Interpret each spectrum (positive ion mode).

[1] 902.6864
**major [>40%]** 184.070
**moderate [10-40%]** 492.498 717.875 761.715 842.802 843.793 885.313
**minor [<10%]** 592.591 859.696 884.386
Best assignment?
Ion formula probably C50H97NO10P+. RT = 64.6 min

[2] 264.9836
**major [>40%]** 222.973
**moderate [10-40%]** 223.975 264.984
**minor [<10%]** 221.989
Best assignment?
Likely inorganic or metal-containing ion. RT = 65.1 min

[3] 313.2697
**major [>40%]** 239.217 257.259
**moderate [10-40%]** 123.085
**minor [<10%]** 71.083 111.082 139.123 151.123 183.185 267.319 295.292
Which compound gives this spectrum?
No confident match or formula. RT = 65.2 min

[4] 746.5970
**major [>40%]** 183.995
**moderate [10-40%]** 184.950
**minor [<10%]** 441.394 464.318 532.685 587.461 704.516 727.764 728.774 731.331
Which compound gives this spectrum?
Tentative formulas, best first: C42H86NO5P2+, score 0.10. RT = 65.4 min

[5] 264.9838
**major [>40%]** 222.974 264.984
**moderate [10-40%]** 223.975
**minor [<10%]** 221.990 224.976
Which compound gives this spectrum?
Likely inorganic or metal-containing ion. RT = 67.4 min

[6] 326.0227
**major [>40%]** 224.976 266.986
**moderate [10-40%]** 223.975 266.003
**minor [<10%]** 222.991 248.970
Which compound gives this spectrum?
Likely inorganic or metal-containing ion. RT = 68.0 min

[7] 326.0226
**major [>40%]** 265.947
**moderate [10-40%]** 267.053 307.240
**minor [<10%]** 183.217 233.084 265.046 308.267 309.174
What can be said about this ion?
Likely inorganic or metal-containing ion. A better scan would help confirm this. RT = 69.2 min

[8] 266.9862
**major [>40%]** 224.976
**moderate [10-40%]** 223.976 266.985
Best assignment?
Likely inorganic or metal-containing ion. RT = 70.8 min

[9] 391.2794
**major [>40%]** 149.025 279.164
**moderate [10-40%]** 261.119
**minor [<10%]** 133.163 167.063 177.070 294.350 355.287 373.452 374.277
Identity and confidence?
Tentative formulas, best first: C23H39N2OS+, score 0.09. RT = 71.1 min

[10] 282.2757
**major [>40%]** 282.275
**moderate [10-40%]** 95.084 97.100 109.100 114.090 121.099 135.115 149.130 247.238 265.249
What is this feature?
Losses from the precursor: NH3 to 265.249, H2O + NH3 to 247.238. RT = 76.6 min

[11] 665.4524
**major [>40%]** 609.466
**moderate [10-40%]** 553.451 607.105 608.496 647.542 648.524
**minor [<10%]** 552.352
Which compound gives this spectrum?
Ion formula probably C42H64O4P+. The selected precursor is its M+2 isotope peak. RT = 77.0 min

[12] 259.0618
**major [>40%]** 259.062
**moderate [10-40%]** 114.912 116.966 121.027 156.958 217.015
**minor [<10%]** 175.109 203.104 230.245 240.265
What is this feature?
Losses from the precursor: C3H6 to 217.015. RT = 78.6 min

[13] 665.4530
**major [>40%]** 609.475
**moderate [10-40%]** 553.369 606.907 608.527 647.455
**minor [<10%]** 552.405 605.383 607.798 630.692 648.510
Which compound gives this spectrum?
Ion formula probably C42H64O4P+. The selected precursor is its M+2 isotope peak. RT = 79.3 min

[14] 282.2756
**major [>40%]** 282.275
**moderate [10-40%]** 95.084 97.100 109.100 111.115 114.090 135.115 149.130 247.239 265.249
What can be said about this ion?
Losses from the precursor: NH3 to 265.249, H2O + NH3 to 247.239. RT = 81.2 min

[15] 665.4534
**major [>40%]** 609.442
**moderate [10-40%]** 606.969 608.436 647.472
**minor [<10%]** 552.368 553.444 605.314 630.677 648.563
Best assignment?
Ion formula probably C42H64O4P+. The selected precursor is its M+2 isotope peak. RT = 82.5 min

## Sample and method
Organism or sample type: Homo sapiens
Instrument: LTQ Orbitrap Velos
This injection: method: lipidomics LC-MS/MS, positive mode, C18 column, LTQ Orbitrap Velos; treatment: pandemic H1N1 influenza virus (Cal04); material: cultured lung cells, lipid extract; time: 0 h; strain: Calu-3; extract: MPLEx chloroform/methanol, organic phase (lipids)
Dataset: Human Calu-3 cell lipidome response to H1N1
